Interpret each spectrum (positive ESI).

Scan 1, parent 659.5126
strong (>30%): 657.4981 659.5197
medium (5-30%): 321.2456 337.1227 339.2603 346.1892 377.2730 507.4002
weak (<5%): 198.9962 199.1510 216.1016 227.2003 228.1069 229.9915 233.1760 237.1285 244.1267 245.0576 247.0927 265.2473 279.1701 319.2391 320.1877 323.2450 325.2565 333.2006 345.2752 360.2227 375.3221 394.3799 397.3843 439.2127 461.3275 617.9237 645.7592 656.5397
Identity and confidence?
Ion formula probably C39H72NaO6+. This scan alone may not settle the call. tR 577 s.

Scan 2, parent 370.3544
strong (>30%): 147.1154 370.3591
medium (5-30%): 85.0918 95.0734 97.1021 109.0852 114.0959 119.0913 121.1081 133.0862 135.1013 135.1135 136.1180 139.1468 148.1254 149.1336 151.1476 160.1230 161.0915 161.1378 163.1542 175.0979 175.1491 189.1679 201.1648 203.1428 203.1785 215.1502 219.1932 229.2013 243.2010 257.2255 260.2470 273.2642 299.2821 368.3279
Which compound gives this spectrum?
Ion formula probably C27H45+. The selected precursor is its M+1 isotope peak. tR 578 s.

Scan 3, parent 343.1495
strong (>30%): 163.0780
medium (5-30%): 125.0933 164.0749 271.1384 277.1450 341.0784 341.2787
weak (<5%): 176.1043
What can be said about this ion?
Ion formula probably C20H23O5+. This scan alone may not settle the call. Some main peaks are unassigned, so the spectrum may be mixed. tR 579 s.

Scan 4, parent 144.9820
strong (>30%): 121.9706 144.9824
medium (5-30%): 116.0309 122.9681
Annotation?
Ion formula probably C5H2N2NaS+. This scan alone may not settle the call. tR 589 s.

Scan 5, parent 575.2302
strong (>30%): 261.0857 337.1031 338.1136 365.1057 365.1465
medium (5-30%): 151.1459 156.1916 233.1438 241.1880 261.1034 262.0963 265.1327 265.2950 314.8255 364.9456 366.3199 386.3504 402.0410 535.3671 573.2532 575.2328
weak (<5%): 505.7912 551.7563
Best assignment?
Ion formula probably C31H36NaO9+. This scan alone may not settle the call. tR 592 s.

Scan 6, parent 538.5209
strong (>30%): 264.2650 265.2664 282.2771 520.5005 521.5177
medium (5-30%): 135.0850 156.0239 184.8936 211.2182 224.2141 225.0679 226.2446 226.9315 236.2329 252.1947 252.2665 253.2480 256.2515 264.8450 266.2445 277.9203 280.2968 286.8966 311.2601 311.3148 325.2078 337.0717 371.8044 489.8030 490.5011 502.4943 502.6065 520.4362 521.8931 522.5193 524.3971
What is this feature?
Ion formula probably C34H68NO3+. Some main peaks are unassigned, so the spectrum may be mixed. tR 594 s.

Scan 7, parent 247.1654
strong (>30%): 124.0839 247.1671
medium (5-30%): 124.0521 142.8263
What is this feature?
Ion formula probably C12H19N6+. This scan alone may not settle the call. Some main peaks are unassigned, so the spectrum may be mixed. tR 595 s.

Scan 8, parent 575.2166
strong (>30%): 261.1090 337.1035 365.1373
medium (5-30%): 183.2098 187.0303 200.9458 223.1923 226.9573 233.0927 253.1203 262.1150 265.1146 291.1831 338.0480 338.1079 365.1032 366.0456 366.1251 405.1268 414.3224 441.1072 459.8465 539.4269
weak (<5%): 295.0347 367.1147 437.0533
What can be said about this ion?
Ion formula probably C31H36NaO9+. This scan alone may not settle the call. tR 595 s.
Peak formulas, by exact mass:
- m/z 183.2098 C13H27+
- m/z 233.0927 C15H14NaO+
- m/z 261.1090 C13H18NaO4+
- m/z 291.1831 C14H27O6+
- m/z 405.1268 C22H22NaO6+

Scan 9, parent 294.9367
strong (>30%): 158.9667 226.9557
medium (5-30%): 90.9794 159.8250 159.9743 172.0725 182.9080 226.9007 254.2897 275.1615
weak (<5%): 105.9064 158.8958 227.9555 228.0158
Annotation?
Likely inorganic or metal-containing ion. tR 596 s.

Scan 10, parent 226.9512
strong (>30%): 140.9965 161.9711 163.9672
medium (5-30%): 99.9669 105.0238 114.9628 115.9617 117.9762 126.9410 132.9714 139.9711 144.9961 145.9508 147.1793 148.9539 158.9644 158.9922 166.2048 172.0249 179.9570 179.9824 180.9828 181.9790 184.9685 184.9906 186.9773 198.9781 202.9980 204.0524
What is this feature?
Likely inorganic or metal-containing ion. This scan alone may not settle the call. tR 597 s.

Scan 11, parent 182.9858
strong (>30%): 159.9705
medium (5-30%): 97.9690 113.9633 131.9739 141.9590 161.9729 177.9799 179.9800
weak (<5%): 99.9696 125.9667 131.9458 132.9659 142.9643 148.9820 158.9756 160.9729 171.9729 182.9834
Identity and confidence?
Likely inorganic or metal-containing ion. tR 598 s.

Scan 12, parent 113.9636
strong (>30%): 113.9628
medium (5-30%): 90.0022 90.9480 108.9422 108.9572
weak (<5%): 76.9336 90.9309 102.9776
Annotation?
Likely inorganic or metal-containing ion. tR 600 s.

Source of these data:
Sample origin: Homo sapiens
Acquired on: maXis
Study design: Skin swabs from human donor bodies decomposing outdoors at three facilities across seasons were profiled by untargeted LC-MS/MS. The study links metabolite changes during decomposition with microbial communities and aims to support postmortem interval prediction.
Run details: extract: 80% methanol; clinical group: deceased; material: skin swab; method: reverse phase C18, positive ESI, maXis II; treatment: decomposition of donor body outdoors
Dataset: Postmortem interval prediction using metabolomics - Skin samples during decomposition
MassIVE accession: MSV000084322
